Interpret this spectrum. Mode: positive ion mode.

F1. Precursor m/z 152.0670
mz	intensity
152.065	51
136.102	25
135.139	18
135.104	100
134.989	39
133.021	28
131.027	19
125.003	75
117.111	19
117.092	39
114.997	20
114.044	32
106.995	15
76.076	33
Not annotated. RT 1.0 min.

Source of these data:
Species: Homo sapiens
Mass spectrometer: maXis
Study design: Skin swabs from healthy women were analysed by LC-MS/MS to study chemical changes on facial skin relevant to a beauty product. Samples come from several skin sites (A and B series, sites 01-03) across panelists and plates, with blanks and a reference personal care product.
Method: C18 reverse phase, ESI positive, maXis
Extract: ethanol-water 1:1
Clinical group: healthy
Material: facial skin swab
Data set: Shiseido skin samples
Repository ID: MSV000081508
